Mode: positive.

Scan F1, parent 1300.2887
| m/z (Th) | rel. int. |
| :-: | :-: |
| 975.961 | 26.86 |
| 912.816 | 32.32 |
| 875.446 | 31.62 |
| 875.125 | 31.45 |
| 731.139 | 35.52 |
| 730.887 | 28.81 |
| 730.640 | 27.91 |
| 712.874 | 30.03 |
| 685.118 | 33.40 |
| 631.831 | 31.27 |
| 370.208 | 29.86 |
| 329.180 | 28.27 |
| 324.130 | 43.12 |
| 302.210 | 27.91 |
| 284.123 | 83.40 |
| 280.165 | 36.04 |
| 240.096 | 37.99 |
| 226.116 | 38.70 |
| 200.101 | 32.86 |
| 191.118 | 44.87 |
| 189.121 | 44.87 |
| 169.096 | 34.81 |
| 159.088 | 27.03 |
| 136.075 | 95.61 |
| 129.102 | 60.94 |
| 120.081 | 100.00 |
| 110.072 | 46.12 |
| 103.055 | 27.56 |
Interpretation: Fragments with one fitting formula: 103.055 C8H7+. tR 6.6 min.

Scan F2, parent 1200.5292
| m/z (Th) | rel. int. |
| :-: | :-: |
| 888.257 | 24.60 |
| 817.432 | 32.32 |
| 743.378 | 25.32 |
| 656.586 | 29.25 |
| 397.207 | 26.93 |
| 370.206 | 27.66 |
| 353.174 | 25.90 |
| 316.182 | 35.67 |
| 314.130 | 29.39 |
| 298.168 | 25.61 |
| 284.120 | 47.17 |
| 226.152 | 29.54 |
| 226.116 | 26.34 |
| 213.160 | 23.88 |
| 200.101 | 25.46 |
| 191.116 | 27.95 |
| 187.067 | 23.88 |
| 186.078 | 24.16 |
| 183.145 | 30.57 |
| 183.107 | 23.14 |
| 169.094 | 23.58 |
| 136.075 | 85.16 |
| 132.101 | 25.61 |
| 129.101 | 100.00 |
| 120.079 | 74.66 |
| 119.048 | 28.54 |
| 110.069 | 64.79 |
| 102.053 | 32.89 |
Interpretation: No confident match or formula. tR 6.5 min.

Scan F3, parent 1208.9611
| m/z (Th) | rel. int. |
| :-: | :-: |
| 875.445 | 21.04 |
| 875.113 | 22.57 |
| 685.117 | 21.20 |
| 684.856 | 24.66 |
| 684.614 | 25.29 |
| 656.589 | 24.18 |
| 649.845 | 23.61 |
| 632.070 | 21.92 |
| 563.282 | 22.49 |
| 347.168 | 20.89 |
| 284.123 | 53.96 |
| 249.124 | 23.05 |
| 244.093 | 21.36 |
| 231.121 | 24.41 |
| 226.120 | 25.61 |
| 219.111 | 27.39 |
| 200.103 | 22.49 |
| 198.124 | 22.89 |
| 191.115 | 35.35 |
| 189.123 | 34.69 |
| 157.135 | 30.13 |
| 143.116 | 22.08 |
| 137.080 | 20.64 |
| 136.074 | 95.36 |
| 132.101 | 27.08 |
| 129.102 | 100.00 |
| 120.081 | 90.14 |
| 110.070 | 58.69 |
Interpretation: Unknown. tR 6.6 min.

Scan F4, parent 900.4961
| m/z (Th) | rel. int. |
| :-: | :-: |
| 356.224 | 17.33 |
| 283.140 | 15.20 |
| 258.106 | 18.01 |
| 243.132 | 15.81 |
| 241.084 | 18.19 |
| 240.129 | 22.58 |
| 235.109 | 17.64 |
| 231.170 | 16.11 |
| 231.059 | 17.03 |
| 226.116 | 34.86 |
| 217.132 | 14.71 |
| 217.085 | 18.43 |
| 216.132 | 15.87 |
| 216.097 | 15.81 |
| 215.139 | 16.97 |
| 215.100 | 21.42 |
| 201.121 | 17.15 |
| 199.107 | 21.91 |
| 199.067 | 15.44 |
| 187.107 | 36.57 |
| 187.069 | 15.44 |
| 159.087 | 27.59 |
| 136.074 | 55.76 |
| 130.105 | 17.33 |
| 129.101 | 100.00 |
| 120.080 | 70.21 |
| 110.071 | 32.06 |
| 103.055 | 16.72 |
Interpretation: Fragments with one fitting formula: 103.055 C8H7+. tR 6.5 min.

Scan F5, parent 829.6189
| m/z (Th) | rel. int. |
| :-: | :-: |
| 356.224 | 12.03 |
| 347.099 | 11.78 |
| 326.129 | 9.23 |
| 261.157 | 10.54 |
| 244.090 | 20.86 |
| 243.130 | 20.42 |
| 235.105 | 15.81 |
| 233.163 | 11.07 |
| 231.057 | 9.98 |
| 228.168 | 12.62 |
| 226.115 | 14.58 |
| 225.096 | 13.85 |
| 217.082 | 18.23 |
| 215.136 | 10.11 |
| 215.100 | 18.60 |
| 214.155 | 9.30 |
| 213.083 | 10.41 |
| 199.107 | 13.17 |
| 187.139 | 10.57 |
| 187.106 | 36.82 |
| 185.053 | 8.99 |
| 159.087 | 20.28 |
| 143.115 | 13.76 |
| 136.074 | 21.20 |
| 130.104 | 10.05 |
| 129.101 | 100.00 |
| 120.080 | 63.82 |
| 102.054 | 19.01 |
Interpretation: Fragments with one fitting formula: 102.054 C4H8NO2+. tR 6.5 min.

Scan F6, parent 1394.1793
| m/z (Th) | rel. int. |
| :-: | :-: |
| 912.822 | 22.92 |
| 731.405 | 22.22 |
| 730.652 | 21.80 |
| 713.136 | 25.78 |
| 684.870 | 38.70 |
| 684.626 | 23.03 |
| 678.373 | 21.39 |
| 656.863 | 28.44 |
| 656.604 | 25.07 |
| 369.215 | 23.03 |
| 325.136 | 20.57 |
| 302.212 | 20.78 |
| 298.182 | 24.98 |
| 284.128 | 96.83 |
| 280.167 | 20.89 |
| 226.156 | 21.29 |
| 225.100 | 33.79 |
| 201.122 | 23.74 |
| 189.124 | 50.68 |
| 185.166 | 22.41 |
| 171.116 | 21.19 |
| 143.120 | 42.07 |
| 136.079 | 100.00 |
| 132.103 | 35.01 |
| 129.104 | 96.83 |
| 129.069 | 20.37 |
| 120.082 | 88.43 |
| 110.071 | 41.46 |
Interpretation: Fragments with one fitting formula: 132.103 C6H14NO2+. tR 6.6 min.

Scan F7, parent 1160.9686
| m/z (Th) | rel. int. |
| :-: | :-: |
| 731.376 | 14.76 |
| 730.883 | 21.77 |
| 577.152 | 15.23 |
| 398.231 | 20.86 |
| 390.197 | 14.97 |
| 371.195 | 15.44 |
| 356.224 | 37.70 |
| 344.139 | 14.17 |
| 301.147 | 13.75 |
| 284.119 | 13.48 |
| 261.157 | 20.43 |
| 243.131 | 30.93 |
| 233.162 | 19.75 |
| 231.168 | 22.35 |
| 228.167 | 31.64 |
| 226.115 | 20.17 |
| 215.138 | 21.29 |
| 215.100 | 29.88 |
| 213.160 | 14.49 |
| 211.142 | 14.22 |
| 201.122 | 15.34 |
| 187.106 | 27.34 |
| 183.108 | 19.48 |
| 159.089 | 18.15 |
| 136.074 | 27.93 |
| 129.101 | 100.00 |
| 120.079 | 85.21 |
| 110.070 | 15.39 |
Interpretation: Not annotated. tR 6.5 min.

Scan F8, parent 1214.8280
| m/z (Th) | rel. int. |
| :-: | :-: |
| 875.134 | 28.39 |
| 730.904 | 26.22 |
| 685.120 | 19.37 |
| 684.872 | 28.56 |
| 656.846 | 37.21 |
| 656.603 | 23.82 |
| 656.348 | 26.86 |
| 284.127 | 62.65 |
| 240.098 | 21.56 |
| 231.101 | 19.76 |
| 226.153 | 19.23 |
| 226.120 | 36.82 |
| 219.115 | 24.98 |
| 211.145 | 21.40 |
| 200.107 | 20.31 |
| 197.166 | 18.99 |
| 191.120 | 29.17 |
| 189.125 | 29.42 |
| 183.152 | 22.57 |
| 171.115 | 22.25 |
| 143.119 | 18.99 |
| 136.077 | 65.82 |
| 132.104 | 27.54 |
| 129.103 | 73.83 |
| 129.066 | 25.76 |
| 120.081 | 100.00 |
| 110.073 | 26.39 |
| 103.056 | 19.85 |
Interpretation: Not annotated. tR 6.6 min.

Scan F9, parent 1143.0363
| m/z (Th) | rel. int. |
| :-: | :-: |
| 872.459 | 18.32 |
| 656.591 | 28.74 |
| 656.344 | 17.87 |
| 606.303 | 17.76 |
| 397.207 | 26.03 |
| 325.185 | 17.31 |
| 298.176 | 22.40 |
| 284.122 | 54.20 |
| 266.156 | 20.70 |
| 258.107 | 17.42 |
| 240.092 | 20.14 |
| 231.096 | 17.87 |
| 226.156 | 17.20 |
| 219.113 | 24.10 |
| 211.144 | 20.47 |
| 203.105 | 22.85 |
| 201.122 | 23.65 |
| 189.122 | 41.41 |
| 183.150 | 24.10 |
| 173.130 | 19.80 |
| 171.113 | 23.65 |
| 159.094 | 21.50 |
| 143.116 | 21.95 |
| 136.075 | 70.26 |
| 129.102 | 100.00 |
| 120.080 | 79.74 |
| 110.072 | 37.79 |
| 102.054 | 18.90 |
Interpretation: Fragments with one fitting formula: 102.054 C4H8NO2+. tR 6.6 min.

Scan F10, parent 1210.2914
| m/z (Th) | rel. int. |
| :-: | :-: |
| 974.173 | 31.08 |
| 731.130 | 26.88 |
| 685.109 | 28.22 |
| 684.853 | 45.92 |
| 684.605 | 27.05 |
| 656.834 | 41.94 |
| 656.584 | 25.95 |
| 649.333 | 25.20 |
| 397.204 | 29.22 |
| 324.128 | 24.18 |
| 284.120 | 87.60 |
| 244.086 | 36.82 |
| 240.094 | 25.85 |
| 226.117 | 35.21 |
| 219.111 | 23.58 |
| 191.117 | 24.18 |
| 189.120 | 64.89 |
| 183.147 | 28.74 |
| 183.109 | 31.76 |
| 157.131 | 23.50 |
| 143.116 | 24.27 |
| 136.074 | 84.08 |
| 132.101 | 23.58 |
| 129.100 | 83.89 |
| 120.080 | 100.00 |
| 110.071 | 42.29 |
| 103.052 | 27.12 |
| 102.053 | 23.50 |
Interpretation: Fragments with one fitting formula: 102.053 C4H8NO2+. tR 6.5 min.

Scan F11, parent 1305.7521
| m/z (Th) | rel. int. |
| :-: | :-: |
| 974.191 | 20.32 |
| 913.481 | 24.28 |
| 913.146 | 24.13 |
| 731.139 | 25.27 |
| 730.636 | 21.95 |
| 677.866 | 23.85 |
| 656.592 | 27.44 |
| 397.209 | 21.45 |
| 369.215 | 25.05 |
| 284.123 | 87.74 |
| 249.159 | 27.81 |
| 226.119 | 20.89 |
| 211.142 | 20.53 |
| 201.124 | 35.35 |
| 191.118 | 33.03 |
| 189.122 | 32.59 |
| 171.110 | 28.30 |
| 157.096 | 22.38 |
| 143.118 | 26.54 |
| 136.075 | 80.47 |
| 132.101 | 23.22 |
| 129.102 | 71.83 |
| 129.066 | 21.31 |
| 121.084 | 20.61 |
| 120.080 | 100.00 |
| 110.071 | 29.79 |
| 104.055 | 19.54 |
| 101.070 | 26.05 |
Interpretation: Fragments with one fitting formula: 101.070 C4H9N2O+. tR 6.6 min.

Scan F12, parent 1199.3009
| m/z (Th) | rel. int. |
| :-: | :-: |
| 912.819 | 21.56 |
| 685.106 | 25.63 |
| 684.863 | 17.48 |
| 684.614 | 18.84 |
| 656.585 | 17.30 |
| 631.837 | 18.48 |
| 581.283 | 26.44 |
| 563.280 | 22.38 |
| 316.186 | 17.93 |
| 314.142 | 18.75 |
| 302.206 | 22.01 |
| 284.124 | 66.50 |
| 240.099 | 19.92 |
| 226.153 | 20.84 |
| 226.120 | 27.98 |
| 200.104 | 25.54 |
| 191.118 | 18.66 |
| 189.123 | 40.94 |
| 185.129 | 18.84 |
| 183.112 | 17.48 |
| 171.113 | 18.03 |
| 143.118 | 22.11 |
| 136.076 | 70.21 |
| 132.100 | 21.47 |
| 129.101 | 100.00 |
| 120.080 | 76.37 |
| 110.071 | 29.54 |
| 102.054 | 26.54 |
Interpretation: Fragments with one fitting formula: 136.076 C8H10NO+, 102.054 C4H8NO2+. tR 6.6 min.

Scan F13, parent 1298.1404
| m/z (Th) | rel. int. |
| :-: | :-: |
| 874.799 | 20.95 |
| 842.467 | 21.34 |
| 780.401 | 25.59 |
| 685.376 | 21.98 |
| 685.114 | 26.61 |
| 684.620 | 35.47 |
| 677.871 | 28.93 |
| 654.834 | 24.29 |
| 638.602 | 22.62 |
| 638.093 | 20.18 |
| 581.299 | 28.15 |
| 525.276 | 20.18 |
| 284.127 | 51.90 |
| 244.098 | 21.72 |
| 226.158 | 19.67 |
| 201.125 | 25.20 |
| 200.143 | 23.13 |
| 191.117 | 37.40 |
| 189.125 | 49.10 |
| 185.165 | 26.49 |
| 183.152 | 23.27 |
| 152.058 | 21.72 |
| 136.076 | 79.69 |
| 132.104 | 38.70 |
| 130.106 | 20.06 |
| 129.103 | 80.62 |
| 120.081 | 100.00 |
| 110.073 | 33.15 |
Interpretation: Fragments with one fitting formula: 136.076 C8H10NO+. tR 6.6 min.

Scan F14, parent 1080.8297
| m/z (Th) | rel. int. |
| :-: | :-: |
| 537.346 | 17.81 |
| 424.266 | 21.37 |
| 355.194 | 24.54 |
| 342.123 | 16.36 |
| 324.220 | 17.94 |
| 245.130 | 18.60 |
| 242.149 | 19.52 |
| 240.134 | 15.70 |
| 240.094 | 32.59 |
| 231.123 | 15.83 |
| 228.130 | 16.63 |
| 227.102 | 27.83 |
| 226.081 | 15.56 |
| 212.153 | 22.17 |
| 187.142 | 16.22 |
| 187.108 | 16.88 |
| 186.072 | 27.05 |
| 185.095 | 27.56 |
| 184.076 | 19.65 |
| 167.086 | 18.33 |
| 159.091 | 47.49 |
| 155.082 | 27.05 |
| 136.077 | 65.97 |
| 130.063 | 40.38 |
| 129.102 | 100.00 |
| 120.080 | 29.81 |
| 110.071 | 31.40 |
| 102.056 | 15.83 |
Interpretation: Fragments with one fitting formula: 136.077 C8H10NO+, 102.056 C4H8NO2+. tR 6.5 min.

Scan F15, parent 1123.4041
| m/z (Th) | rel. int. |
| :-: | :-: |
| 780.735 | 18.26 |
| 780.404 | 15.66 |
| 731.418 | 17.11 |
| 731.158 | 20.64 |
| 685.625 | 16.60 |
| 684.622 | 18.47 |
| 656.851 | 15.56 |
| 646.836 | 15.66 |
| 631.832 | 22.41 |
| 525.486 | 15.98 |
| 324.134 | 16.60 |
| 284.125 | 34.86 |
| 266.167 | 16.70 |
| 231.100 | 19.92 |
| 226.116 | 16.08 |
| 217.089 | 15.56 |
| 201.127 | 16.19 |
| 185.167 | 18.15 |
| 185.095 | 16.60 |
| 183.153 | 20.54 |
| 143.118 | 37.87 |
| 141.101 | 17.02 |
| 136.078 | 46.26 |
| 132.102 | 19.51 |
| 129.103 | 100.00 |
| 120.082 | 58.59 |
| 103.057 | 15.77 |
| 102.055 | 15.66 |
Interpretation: Fragments with one fitting formula: 132.102 C6H14NO2+, 102.055 C4H8NO2+. tR 6.6 min.

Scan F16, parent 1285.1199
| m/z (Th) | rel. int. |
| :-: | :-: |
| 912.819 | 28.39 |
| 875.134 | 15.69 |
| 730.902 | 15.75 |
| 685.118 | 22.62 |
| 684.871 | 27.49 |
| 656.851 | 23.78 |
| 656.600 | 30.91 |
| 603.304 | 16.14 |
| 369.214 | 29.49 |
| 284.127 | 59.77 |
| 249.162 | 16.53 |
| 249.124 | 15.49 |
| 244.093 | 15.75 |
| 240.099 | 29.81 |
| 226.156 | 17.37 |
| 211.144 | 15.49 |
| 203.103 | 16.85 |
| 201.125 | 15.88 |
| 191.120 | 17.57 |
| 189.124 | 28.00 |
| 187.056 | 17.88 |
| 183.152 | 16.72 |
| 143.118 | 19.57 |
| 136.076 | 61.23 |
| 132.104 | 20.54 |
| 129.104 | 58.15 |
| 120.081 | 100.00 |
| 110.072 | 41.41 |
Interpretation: Fragments with one fitting formula: 143.118 C7H15N2O+, 136.076 C8H10NO+. tR 6.6 min.

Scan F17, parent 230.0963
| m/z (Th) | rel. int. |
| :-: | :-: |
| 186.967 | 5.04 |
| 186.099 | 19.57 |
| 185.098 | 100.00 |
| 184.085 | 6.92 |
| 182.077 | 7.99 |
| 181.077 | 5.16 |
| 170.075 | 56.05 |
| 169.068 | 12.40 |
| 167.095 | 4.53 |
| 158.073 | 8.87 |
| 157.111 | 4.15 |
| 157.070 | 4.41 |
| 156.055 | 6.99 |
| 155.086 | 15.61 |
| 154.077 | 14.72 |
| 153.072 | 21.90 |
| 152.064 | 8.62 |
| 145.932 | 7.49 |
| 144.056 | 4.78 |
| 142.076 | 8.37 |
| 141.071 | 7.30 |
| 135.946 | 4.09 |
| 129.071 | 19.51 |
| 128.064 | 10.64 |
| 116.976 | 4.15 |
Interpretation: Precursor loses C2H4O2 to 170.075. Fragments with one fitting formula: 129.071 C10H9+. tR 6.6 min.

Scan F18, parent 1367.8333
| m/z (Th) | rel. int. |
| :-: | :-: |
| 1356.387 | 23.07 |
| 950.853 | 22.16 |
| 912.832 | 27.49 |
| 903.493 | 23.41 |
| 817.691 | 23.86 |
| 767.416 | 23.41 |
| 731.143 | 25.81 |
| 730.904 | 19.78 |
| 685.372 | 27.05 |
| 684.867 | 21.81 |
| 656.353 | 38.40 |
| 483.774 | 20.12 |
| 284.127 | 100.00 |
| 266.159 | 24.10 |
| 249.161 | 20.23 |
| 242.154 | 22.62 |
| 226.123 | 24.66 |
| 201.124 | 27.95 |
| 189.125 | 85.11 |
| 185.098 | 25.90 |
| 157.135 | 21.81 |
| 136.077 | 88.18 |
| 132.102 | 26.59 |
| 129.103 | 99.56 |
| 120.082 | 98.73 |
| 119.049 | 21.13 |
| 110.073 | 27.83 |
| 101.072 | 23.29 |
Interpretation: Fragments with one fitting formula: 136.077 C8H10NO+, 101.072 C4H9N2O+. tR 6.6 min.

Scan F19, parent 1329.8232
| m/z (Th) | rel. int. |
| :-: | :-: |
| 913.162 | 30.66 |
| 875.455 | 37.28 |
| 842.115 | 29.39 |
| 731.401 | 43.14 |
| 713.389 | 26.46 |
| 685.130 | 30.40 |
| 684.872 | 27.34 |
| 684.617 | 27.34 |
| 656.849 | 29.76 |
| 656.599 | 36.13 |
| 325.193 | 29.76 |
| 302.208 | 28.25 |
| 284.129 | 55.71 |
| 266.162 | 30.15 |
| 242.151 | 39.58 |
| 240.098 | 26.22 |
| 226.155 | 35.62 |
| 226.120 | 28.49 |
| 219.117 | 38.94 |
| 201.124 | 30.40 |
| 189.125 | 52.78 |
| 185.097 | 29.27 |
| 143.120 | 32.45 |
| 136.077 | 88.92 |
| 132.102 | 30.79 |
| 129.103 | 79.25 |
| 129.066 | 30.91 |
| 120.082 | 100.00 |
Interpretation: Fragments with one fitting formula: 136.077 C8H10NO+. tR 6.6 min.

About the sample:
Organism: Homo sapiens
Mass spectrometer: maXis
Method: aqueous extract, maXis
Material: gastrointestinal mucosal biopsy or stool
Dataset: Human dataset
